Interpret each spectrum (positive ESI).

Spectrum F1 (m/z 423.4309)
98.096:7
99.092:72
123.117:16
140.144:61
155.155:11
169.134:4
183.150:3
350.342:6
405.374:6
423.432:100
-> [M+H]+ of C27H54N2O; a weak lead is N-(2,2,6,6-tetramethylpiperidin-4-yl)octadecanamide, CCCCCCCCCCCCCCCCCC(=O)NC1CC(C)(C)NC(C)(C)C1 or something close to it. RT 1917 s.
Annotated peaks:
- 98.096 = C6H12N+
- 99.092 = C5H11N2+
- 123.117 = C9H15+
- 140.144 = C9H18N+
- 155.155 = C9H19N2+
- 169.134 = C9H17N2O+
- 183.150 = C10H19N2O+
- 350.342 = C23H44NO+
- 423.432 = C27H55N2O+ precursor
Ranked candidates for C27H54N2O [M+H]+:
- N-(2,2,6,6-tetramethylpiperidin-4-yl)octadecanamide, CCCCCCCCCCCCCCCCCC(=O)NC1CC(C)(C)NC(C)(C)C1: 65%
- none of these: 35%

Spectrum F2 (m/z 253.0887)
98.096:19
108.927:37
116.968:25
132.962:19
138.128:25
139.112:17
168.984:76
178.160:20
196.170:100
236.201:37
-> Low-mass fragments fit 139.112 C9H15O+. RT 1790 s.

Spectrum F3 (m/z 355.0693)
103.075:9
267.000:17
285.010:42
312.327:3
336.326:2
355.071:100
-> Likely siloxane background ion. RT 1848 s.

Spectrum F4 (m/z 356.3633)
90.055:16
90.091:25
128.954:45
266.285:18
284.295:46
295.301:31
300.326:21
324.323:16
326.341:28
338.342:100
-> Low-mass fragments fit 90.091 C4H12NO+, 90.055 C3H8NO2+. RT 1908 s.

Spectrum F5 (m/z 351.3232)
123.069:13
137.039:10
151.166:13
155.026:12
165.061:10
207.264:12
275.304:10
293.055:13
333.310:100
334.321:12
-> Composition C23H43O2+; not identified further. This scan alone may not settle the call. RT 1855 s.

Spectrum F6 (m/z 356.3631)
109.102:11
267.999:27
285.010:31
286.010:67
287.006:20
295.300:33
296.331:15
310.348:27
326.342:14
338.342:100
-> Low-mass fragments fit 109.102 C8H13+. RT 1836 s.

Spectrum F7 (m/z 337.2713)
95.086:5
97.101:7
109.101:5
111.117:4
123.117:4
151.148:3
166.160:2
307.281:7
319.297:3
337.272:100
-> Low-mass fragments fit 123.117 C9H15+, 111.117 C8H15+, 109.101 C8H13+, 97.101 C7H13+, 95.086 C7H11+. RT 1706 s.

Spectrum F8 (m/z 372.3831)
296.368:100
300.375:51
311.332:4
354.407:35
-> Best ion formula, uncertain: C23H50NO2+. Much of the strong signal is not assigned to this ion. RT 1738 s.

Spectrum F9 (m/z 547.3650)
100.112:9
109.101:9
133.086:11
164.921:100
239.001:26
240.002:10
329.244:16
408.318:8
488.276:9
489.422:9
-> Low-mass fragments fit 133.086 C6H13O3+, 109.101 C8H13+, 100.112 C6H14N+. RT 1869 s.

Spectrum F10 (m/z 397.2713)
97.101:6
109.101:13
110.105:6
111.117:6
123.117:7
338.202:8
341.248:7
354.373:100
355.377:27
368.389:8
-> Low-mass fragments fit 123.117 C9H15+, 111.117 C8H15+, 109.101 C8H13+, 97.101 C7H13+. RT 1845 s.

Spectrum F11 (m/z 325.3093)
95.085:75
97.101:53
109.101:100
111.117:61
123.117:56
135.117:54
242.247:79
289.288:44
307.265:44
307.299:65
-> C21H41O2+; most likely C21H40O2 as [M+H]+. No structure assigned. RT 1796 s.
Annotated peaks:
- 95.085 = C7H11+
- 97.101 = C7H13+
- 109.101 = C8H13+
- 111.117 = C8H15+
- 123.117 = C9H15+
- 135.117 = C10H15+
- 289.288 = C21H37+
- 307.299 = C21H39O+

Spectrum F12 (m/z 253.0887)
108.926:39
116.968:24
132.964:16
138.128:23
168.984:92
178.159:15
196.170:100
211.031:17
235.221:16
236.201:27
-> No annotation. RT 1919 s.

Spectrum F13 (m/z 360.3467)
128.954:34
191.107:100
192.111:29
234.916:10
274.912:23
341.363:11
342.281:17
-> Best ion formula, uncertain: C21H46NO3+. RT 1752 s.

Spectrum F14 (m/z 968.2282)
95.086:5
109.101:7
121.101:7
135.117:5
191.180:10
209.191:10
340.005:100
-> Low-mass fragments fit 121.101 C9H13+, 109.101 C8H13+, 95.086 C7H11+. RT 1913 s.

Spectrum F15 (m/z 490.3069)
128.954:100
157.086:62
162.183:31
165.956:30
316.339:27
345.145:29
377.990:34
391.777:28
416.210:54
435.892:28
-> Best ion formula, uncertain: C28H45NO4P+. This ion alone may not settle the call. RT 1735 s.

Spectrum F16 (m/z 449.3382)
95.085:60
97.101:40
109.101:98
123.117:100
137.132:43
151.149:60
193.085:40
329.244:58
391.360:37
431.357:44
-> Low-mass fragments fit 151.149 C11H19+, 137.132 C10H17+, 123.117 C9H15+, 109.101 C8H13+, 97.101 C7H13+, 95.085 C7H11+. RT 1878 s.

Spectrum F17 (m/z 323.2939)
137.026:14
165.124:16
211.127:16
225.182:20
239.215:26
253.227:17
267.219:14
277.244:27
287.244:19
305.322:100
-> Composition C21H39O2+; not identified further. This scan alone may not settle the call. Much of the strong signal is not assigned to this ion. RT 1713 s.

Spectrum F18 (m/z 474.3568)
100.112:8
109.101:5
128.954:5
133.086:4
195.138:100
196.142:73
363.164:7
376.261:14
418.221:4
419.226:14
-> Best ion formula, uncertain: C29H48NO4+. This scan alone may not settle the call. RT 1769 s.
Annotated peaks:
- 100.112 = C6H14N+
- 109.101 = C8H13+
- 195.138 = C12H19O2+
- 376.261 = C23H36O4+•

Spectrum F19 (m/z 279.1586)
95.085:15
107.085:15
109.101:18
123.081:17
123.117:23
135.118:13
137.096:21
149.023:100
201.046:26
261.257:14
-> C16H23O4+; most likely C16H22O4 as [M+H]+. No structure assigned. Likely class: Benzene and substituted derivatives. RT 1785 s.
Annotated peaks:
- 95.085 = C7H11+
- 107.085 = C8H11+
- 109.101 = C8H13+
- 123.081 = C8H11O+
- 123.117 = C9H15+
- 135.118 = C10H15+
- 137.096 = C9H13O+
- 149.023 = C8H5O3+

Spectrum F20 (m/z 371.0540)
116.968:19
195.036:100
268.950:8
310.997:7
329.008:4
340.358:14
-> Likely metal adduct ion. This scan alone may not settle the call. RT 1874 s.

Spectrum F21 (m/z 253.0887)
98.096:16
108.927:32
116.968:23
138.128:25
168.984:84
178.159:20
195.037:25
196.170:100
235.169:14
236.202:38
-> No confident match or formula. RT 1672 s.

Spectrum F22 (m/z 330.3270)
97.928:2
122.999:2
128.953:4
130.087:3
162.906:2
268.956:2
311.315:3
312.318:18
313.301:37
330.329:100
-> Mass differences fit NH3 to 313.301, H2O to 312.318. Low-mass fragments fit 130.087 C6H12NO2+. RT 1699 s.

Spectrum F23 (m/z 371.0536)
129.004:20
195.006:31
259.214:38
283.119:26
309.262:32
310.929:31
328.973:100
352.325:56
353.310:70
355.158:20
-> Likely metal adduct ion. This scan alone may not settle the call. RT 1685 s.

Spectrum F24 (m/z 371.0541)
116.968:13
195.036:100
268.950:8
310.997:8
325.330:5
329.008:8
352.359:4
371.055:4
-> Likely metal adduct ion. This scan alone may not settle the call. RT 1811 s.

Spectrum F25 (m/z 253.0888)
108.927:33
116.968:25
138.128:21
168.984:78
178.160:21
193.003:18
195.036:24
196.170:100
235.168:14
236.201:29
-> No annotation. RT 1730 s.

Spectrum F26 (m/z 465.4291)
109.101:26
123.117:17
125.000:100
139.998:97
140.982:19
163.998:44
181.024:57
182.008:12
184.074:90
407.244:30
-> Low-mass fragments fit 123.117 C9H15+, 109.101 C8H13+. RT 1863 s.

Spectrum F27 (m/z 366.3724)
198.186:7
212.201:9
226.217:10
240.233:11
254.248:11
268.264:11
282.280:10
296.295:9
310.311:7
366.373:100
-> [M+H]+ of C24H47NO; a weak lead is N-pentylnonadec-9-enamide, CCCCCCCCCC=CCCCCCCCC(=O)NCCCCC or something close to it. Likely class: Fatty Acyls. RT 1694 s.
Annotated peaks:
- 198.186 = C12H24NO+
- 212.201 = C13H26NO+
- 226.217 = C14H28NO+
- 240.233 = C15H30NO+
- 254.248 = C16H32NO+
- 268.264 = C17H34NO+
- 282.280 = C18H36NO+
- 296.295 = C19H38NO+
- 310.311 = C20H40NO+
- 366.373 = C24H48NO+ precursor

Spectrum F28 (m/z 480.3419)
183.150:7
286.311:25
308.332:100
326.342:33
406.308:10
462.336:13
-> Likely the lipid LPE O-19:1 (C24H50NO6P, [M+H]+). RT 1768 s.
Annotated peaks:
- 286.311 = C18H40NO+
- 308.332 = C21H42N+
- 326.342 = C21H44NO+
- 406.308 = C21H45NO4P+
- 462.336 = C24H49NO5P+

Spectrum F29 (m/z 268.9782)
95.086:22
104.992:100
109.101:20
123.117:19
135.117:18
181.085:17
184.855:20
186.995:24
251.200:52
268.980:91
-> No confident match or formula. RT 1855 s.

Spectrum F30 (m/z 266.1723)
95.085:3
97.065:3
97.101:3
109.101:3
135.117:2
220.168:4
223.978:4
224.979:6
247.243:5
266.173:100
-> Composition C13H25NNaO3+; not identified further. This ion alone may not settle the call. RT 1673 s.
Annotated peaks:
- 95.085 = C7H11+
- 97.065 = C6H9O+
- 97.101 = C7H13+
- 109.101 = C8H13+
- 135.117 = C10H15+
- 220.168 = C12H23NNaO+
- 266.173 = C13H25NNaO3+ precursor

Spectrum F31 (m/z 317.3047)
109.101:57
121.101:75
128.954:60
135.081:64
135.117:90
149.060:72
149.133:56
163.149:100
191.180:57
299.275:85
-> Composition C19H41O3+; not identified further. This scan alone may not settle the call. RT 1704 s.

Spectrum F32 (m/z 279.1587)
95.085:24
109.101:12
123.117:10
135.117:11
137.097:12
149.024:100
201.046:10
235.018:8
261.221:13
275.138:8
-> C16H23O4+; most likely C16H22O4 as [M+H]+. No structure assigned. Likely class: Benzene and substituted derivatives. RT 1920 s.
Annotated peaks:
- 95.085 = C7H11+
- 109.101 = C8H13+
- 123.117 = C9H15+
- 135.117 = C10H15+
- 137.097 = C9H13O+
- 149.024 = C8H5O3+
Ranked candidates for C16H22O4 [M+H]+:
- Dibutyl phthalate, CCCCOC(=O)c1ccccc1C(=O)OCCCC: 30%
- Diisobutyl phthalate, CC(C)COC(=O)c1ccccc1C(=O)OCC(C)C: 7%
- MEHP, CCCCC(CC)COC(=O)c1ccccc1C(=O)O: 5%
- none of these: 58%

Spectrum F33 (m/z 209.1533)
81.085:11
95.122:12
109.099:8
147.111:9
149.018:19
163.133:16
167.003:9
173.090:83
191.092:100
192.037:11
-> Composition C13H21O2+; not identified further. This scan alone may not settle the call. Much of the strong signal is not assigned to this ion. RT 1681 s.

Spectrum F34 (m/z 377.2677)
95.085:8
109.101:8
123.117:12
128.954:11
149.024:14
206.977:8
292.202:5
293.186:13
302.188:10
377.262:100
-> Best ion formula, uncertain: C23H37O4+. RT 1732 s.
Annotated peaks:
- 95.085 = C7H11+
- 109.101 = C8H13+
- 123.117 = C9H15+
- 149.024 = C8H5O3+
- 292.202 = C18H28O3+•
- 302.188 = C19H26O3+•

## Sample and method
Species: Homo sapiens
Acquired on: LTQ Orbitrap Velos
Treatment: MERS-CoV delta4b mutant infection
Material: Calu-3 2B4 cells
Method: lipidomics, positive mode
Time: 0 hours
Dataset: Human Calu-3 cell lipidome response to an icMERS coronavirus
